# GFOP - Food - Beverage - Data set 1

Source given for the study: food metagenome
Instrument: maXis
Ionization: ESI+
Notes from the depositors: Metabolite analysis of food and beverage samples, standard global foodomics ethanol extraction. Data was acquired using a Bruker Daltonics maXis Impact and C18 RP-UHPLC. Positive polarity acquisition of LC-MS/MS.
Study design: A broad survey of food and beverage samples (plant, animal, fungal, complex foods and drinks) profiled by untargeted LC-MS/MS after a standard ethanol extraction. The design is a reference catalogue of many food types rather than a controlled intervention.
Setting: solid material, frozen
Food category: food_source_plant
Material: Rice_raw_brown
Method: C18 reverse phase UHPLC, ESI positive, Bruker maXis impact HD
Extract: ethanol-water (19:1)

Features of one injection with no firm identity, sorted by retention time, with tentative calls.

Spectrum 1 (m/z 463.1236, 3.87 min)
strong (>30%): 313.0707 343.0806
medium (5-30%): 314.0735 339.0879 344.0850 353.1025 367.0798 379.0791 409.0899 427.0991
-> Ion formula C22H23O11+; adduct and structure open.

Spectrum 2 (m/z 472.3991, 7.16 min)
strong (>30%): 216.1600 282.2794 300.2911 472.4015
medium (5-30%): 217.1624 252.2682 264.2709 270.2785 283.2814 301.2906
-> Tentatively the lipid Cer 27:1;O4 (C27H53NO5, [M+H]+).
Fragment ions: 216.1600 C11H22NO3+ | 252.2682 C17H34N+ | 282.2794 C18H36NO+ | 300.2911 C18H38NO2+ | 472.4015 C27H54NO5+ (precursor)

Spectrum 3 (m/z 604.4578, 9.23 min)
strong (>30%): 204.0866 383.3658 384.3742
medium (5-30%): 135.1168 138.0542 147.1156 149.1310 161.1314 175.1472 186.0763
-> Best ion formula, uncertain: C36H62NO6+.

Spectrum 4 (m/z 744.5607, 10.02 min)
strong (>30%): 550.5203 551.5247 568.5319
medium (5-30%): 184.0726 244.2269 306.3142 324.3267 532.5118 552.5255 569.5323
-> C41H78NO10+; most likely C41H77NO10 as [M+H]+. No structure assigned.
Ranked candidates for C41H77NO10 [M+H]+: CCCCCCCCCCCCC(O)C(=O)NC(COC1OC(C(=O)O)C(O)C(O)C1O)C(O)CCCCCCCCCC1CC1CCCCCC (0.30) | CCCCCCCCCCCCC(O)C(=O)NC(COC1OC(C(=O)O)C(O)C(O)C1O)C(O)CCCCCCCCCC1(CCCCCC)CC1 (0.04) | other (0.66)
Fragment ions: 184.0726 C9H12O4+• | 244.2269 C14H30NO2+ | 324.3267 C21H42NO+ | 550.5203 C35H68NO3+ | 568.5319 C35H70NO4+

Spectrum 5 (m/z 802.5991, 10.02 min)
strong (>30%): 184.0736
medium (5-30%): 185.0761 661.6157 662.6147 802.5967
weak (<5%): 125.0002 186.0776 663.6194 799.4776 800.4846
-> Probably PC 36:2;O, C44H84NO9P, as [M+H]+.
Fragment ions: 184.0736 C5H15NO4P+ | 661.6157 C43H81O4+ | 802.5967 C44H85NO9P+ (precursor)

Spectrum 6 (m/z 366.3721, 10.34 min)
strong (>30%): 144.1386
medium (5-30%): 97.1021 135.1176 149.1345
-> C24H48NO+; most likely C24H47NO as [M+H]+. No structure assigned.
Fragment ions: 97.1021 C7H13+ | 135.1176 C10H15+ | 144.1386 C8H18NO+

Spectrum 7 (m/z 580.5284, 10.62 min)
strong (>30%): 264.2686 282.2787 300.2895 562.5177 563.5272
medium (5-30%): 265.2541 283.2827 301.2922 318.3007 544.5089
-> Ion formula C36H70NO4+; adduct and structure open.

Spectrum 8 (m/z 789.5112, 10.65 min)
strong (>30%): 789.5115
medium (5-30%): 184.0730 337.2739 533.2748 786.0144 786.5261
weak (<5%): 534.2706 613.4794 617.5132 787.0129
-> Precursor loses C6H8O6 to 613.4794. No formula scored well. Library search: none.

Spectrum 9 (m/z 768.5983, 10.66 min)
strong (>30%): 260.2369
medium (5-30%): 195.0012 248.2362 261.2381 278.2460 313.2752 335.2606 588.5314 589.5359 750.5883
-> Tentatively the lipid HexCer 38:3;O3 (C44H81NO9, [M+H]+).
Fragment ions: 260.2369 C18H30N+ | 313.2752 C19H37O3+ | 335.2606 C24H33N+• | 589.5359 C42H69O+ | 750.5883 C44H80NO8+

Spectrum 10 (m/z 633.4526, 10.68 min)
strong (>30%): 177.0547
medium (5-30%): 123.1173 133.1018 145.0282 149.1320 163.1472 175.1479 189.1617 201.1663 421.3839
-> C41H61O5+; most likely C41H60O5 as [M+H]+. No structure assigned.
Fragment ions: 123.1173 C9H15+ | 133.1018 C10H13+ | 145.0282 C9H5O2+ | 149.1320 C11H17+ | 175.1479 C13H19+ | 177.0547 C10H9O3+ | 421.3839 C31H49+

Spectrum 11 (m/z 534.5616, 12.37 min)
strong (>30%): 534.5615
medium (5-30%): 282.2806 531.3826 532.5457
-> Best ion formula, uncertain: C36H72NO+.
